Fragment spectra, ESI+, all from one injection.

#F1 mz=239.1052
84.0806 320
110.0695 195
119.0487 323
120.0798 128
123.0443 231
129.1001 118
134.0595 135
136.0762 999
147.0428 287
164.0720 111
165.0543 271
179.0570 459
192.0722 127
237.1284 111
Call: Mass differences fit C2H5NO2 to 164.0720. Tentatively Gly-Tyr, NCC(=O)NC(Cc1ccc(O)cc1)C(=O)O or a related isomer (C11H14N2O4, [M+H]+). Estimated probability 0.61. Observed at 27 s.

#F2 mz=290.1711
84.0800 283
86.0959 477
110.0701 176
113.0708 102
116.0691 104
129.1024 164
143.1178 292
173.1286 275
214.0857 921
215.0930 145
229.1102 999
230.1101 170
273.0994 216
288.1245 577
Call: Fragments with one fitting formula: 143.1178 C7H15N2O+, 129.1024 C6H13N2O+, 113.0708 C5H9N2O+, 86.0959 C5H12N+, 84.0800 C5H10N+. Commonly read as 86.0959 (leucine or isoleucine immonium), 84.0800 (lysine or pipecolate immonium), though other structures fit. Formula: undetermined. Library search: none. Observed at 40 s.

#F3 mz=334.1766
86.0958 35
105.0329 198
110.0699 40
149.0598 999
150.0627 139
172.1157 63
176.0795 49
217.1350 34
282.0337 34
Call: Best ion formula, uncertain: C17H24N3O4+. Another ion of the same compound would help confirm this. Estimated probability 0.72. Observed at 121 s.

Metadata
Sample origin: Homo sapiens
Instrument: maXis
Preparation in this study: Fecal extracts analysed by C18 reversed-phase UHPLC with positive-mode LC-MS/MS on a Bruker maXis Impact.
Time: baseline
Method: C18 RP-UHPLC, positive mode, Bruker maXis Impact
Material: feces
Treatment: baseline before ketone supplementation
Title: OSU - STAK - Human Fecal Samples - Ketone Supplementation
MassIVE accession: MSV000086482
